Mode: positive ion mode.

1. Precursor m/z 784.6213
184.073 / 1.00 [C5H15NO4P+]
784.621 / 0.21 [precursor]
104.107 / 0.06 [C5H14NO+]
185.077 / 0.05
124.999 / 0.04 [C2H6O4P+]
Result: Tentative composition C45H87NO7P+. RT = 17.1 min

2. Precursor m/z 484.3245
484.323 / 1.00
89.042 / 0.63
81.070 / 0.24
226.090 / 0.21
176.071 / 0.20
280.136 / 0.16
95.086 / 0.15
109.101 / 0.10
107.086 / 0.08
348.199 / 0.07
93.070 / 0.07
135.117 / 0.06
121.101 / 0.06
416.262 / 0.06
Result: Low-mass fragments fit 135.117 C10H15+, 121.101 C9H13+, 109.101 C8H13+, 107.086 C8H11+, 95.086 C7H11+, 93.070 C7H9+, 81.070 C6H9+. Tentative formulas, best first: C30H46NO2S+ (100% of fragment height). RT = 17.1 min

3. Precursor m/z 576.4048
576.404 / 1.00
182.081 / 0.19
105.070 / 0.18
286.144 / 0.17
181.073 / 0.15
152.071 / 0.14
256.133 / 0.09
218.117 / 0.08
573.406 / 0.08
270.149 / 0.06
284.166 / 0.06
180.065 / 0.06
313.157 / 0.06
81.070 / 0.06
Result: Low-mass fragments fit 105.070 C8H9+, 81.070 C6H9+. Tentative formulas, best first: C37H54NO4+ (85% of fragment height). RT = 17.2 min

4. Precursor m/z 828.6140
184.073 / 1.00 [C5H15NO4P+]
828.613 / 0.28 [precursor]
555.357 / 0.22
826.632 / 0.13
825.628 / 0.12
556.360 / 0.10
185.076 / 0.05
485.279 / 0.05
810.602 / 0.04 [C46H85NO8P+ (H2O lost)]
350.159 / 0.03
Result: Probably PC 38:3;O, C46H86NO9P, as [M+H]+. RT = 17.3 min

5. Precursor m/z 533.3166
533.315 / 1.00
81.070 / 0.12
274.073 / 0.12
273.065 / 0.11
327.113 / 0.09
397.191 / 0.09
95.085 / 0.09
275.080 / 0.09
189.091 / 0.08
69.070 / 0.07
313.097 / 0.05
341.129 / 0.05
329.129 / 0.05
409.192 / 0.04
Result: Low-mass fragments fit 95.085 C7H11+, 81.070 C6H9+, 69.070 C5H9+. RT = 17.3 min

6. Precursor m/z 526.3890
494.363 / 1.00 [C32H48NO3+ (CH4O lost)]
312.196 / 0.43 [C20H26NO2+]
462.337 / 0.43 [C31H44NO2+ (C2H8O2 lost)]
526.389 / 0.43 [precursor]
495.366 / 0.37
464.352 / 0.32 [C31H46NO2+ (C2H6O2 lost)]
313.202 / 0.21
242.117 / 0.17 [C15H16NO2+]
314.211 / 0.16 [C20H28NO2+]
463.340 / 0.14
311.187 / 0.14
465.355 / 0.11
298.181 / 0.11 [C19H24NO2+]
95.086 / 0.11 [C7H11+]
Result: Tentative composition C33H52NO4+. RT = 17.4 min

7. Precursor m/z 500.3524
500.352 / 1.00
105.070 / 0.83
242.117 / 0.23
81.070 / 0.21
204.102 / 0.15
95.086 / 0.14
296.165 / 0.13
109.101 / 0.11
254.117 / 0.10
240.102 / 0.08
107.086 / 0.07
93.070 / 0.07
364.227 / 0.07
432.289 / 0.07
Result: Low-mass fragments fit 109.101 C8H13+, 107.086 C8H11+, 105.070 C8H9+, 95.086 C7H11+, 93.070 C7H9+, 81.070 C6H9+. Tentative formulas, best first: C34H46NO2+ (96% of fragment height). RT = 17.5 min

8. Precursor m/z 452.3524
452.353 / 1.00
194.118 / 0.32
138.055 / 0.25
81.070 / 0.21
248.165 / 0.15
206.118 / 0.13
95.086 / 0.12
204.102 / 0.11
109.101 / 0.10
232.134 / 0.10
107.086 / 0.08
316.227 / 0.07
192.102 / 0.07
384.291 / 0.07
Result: Neutral losses: C5H8 to 384.291. Tentative formulas, best first: C30H46NO2+ (100% of fragment height). Under C30H46NO2+: fragment formulas: 384.291 C25H38NO2+, 316.227 C20H30NO2+, 248.165 C15H22NO2+, 232.134 C14H18NO2+, 206.118 C12H16NO2+, 204.102 C12H14NO2+, 194.118 C11H16NO2+, 192.102 C11H14NO2+, 138.055 C7H8NO2+, 109.101 C8H13+, 107.086 C8H11+, 95.086 C7H11+, 81.070 C6H9+. RT = 17.5 min

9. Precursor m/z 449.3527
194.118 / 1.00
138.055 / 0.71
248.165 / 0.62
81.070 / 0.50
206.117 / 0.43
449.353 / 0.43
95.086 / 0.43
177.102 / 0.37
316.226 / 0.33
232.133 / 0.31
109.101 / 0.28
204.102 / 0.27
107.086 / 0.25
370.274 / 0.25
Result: Low-mass fragments fit 109.101 C8H13+, 107.086 C8H11+, 95.086 C7H11+, 81.070 C6H9+. RT = 17.6 min

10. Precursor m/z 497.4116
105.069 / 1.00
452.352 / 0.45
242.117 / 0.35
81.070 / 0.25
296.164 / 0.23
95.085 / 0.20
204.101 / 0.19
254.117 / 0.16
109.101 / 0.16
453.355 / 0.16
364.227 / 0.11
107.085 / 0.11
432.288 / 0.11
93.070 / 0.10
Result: Neutral losses: C2H7N to 452.352. Low-mass fragments fit 109.101 C8H13+, 107.085 C8H11+, 105.069 C8H9+, 95.085 C7H11+, 93.070 C7H9+, 81.070 C6H9+. Tentative formulas, best first: C32H53N2O2+ (74% of fragment height). RT = 17.6 min

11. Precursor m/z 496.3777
452.352 / 1.00 [C30H46NO2+ (C2H4O lost)]
105.070 / 0.62 [C8H9+]
453.355 / 0.32
242.117 / 0.29 [C15H16NO2+]
81.070 / 0.28 [C6H9+]
95.085 / 0.22 [C7H11+]
204.101 / 0.16 [C12H14NO2+]
138.054 / 0.15 [C7H8NO2+]
109.101 / 0.15 [C8H13+]
194.117 / 0.14 [C11H16NO2+]
296.165 / 0.13 [C19H22NO2+]
206.118 / 0.13 [C12H16NO2+]
496.377 / 0.10 [precursor]
107.086 / 0.09 [C8H11+]
Result: Tentative composition C32H50NO3+. RT = 17.6 min

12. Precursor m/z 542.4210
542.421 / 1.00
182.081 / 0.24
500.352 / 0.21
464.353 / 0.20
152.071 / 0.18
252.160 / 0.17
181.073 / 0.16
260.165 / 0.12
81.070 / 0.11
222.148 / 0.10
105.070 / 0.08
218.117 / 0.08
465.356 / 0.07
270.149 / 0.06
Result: Low-mass fragments fit 105.070 C8H9+, 81.070 C6H9+. RT = 17.7 min

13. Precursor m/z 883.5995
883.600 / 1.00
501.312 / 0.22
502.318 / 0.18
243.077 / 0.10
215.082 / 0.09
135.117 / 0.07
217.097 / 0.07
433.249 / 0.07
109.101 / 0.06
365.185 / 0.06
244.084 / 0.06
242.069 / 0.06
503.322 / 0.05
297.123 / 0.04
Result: Low-mass fragments fit 135.117 C10H15+, 109.101 C8H13+. RT = 17.7 min

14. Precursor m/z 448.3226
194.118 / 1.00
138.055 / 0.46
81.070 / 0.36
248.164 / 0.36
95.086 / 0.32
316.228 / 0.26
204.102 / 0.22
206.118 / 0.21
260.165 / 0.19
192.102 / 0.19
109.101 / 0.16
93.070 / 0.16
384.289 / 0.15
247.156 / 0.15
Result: Tentative formulas, best first: C30H42NO2+ (100% of fragment height). Under C30H42NO2+: main product ions: 384.289 C25H38NO2+, 316.228 C20H30NO2+, 260.165 C16H22NO2+, 248.164 C15H22NO2+, 206.118 C12H16NO2+, 204.102 C12H14NO2+, 194.118 C11H16NO2+, 192.102 C11H14NO2+, 138.055 C7H8NO2+, 109.101 C8H13+, 95.086 C7H11+, 93.070 C7H9+, 81.070 C6H9+. RT = 17.7 min

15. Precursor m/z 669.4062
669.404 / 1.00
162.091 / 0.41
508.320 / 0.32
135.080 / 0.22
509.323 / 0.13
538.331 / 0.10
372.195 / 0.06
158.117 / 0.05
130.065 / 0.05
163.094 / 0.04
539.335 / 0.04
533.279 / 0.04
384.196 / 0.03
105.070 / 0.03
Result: Low-mass fragments fit 130.065 C9H8N+, 105.070 C8H9+. RT = 17.9 min

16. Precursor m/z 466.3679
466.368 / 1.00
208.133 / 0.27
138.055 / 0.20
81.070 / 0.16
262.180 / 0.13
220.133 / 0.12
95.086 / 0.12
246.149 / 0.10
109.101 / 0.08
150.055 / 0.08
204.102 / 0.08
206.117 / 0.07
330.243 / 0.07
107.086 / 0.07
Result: Tentative formulas, best first: C31H48NO2+ (100% of fragment height). Under C31H48NO2+: peaks explained: 330.243 C21H32NO2+, 262.180 C16H24NO2+, 246.149 C15H20NO2+, 220.133 C13H18NO2+, 208.133 C12H18NO2+, 206.117 C12H16NO2+, 204.102 C12H14NO2+, 150.055 C8H8NO2+, 138.055 C7H8NO2+, 109.101 C8H13+, 107.086 C8H11+, 95.086 C7H11+, 81.070 C6H9+. RT = 17.9 min

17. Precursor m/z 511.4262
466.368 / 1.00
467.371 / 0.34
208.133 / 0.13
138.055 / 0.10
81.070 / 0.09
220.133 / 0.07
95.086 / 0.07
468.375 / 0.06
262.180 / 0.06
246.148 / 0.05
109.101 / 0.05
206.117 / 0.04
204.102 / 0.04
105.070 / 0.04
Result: Neutral losses: C2H7N to 466.368. Low-mass fragments fit 95.086 C7H11+, 81.070 C6H9+. Tentative formulas, best first: C33H55N2O2+ (96% of fragment height). RT = 17.9 min

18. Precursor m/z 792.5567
184.073 / 1.00 [C5H15NO4P+]
792.556 / 0.19 [precursor]
122.063 / 0.17
105.037 / 0.09
790.583 / 0.07
104.108 / 0.06 [C5H14NO+]
185.077 / 0.05
81.070 / 0.05 [C6H9+]
790.655 / 0.05
95.086 / 0.04 [C7H11+]
164.008 / 0.04
Result: Tentative composition C45H79NO8P+. Class: Glycerophospholipids. RT = 18.0 min

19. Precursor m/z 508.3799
466.368 / 1.00 [C31H48NO2+ (C2H2O lost)]
208.133 / 0.17 [C12H18NO2+]
508.380 / 0.15 [precursor]
467.371 / 0.15
81.070 / 0.10 [C6H9+]
138.055 / 0.10 [C7H8NO2+]
95.086 / 0.07 [C7H11+]
220.134 / 0.07 [C13H18NO2+]
262.180 / 0.06 [C16H24NO2+]
109.101 / 0.06 [C8H13+]
206.119 / 0.06 [C12H16NO2+]
246.149 / 0.05 [C15H20NO2+]
204.102 / 0.05 [C12H14NO2+]
121.102 / 0.05 [C9H13+]
Result: Tentative composition C33H50NO3+. RT = 18.0 min

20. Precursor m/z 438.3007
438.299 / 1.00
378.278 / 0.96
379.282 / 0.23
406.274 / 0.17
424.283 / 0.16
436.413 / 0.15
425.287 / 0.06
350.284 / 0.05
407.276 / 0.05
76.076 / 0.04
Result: Neutral losses: CH4O to 406.274, C2H4O2 to 378.278. RT = 18.3 min

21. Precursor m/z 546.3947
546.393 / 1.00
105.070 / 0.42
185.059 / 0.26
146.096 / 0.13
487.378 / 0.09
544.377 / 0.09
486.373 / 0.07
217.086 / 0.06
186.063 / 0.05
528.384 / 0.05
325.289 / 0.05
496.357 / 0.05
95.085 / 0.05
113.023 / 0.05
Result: Neutral losses: H2O to 528.384, C2H4O2 to 486.373. Tentative formulas, best first: C36H52NO3+ (95% of fragment height). Under C36H52NO3+: fragment formulas: 528.384 C36H50NO2+, 496.357 C35H46NO+, 486.373 C34H48NO+, 325.289 C24H37+, 217.086 C13H13O3+, 185.059 C12H9O2+, 146.096 C10H12N+, 113.023 C5H5O3+, 105.070 C8H9+, 95.085 C7H11+. RT = 18.6 min

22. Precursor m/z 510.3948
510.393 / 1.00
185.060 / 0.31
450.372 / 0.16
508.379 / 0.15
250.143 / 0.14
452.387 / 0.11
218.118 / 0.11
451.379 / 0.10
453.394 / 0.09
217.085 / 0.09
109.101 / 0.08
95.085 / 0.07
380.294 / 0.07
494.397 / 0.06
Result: Neutral losses: C2H4O2 to 450.372. Tentative formulas, best first: C33H52NO3+ (100% of fragment height). Under C33H52NO3+: fragments: 452.387 C31H50NO+, 450.372 C31H48NO+, 380.294 C26H38NO+, 250.143 C14H20NO3+, 218.118 C13H16NO2+, 217.085 C13H13O3+, 185.060 C12H9O2+, 109.101 C8H13+, 95.085 C7H11+. RT = 18.6 min

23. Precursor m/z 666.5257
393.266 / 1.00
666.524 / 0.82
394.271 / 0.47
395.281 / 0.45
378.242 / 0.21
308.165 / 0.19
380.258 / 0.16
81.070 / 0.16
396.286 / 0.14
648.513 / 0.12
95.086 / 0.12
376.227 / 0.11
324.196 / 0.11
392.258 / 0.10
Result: Neutral losses: H2O to 648.513. Low-mass fragments fit 95.086 C7H11+, 81.070 C6H9+. Tentative formulas, best first: C46H68NO2+ (100% of fragment height). RT = 19.8 min

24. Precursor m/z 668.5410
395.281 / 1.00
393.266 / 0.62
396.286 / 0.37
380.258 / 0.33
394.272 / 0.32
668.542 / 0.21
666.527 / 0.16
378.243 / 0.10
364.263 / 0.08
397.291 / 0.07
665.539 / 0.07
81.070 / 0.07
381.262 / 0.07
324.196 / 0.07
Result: Low-mass fragments fit 81.070 C6H9+. Tentative formulas, best first: C46H70NO2+ (92% of fragment height). RT = 20.3 min

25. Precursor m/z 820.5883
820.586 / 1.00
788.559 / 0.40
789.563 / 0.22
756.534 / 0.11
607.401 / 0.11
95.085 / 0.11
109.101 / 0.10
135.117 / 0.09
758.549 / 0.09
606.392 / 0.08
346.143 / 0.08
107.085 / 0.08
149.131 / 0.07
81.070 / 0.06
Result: Neutral losses: CH4O to 788.559. Low-mass fragments fit 135.117 C10H15+, 109.101 C8H13+, 107.085 C8H11+, 95.085 C7H11+, 81.070 C6H9+. RT = 20.9 min

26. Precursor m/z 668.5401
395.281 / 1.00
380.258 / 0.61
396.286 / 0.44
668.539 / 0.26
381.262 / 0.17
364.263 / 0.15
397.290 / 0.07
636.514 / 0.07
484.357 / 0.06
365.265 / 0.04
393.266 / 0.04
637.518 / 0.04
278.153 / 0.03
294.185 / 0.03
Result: Tentative formulas, best first: C46H70NO2+ (90% of fragment height). RT = 21.1 min

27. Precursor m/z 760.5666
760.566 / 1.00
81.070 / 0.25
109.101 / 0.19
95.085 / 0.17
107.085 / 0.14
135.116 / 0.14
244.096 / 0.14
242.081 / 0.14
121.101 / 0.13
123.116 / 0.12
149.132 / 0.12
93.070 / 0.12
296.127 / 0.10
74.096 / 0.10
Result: Low-mass fragments fit 149.132 C11H17+, 123.116 C9H15+, 121.101 C9H13+, 109.101 C8H13+, 107.085 C8H11+, 95.085 C7H11+, 93.070 C7H9+, 81.070 C6H9+, 74.096 C4H12N+. RT = 21.5 min

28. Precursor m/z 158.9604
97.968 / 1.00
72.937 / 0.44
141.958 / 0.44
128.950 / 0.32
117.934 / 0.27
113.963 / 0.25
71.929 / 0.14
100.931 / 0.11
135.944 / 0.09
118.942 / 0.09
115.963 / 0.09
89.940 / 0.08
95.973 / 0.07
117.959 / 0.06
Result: Probably not a sample metabolite as such: iron adduct ion, FeC3H5NO3+. RT = 23.4 min

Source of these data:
Organism: Ircinia (sponge)
Setting: Solomon Islands
Method: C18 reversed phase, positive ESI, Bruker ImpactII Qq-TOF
Extract: dichloromethane-methanol (1:1)
Material: frozen sponge tissue
Project: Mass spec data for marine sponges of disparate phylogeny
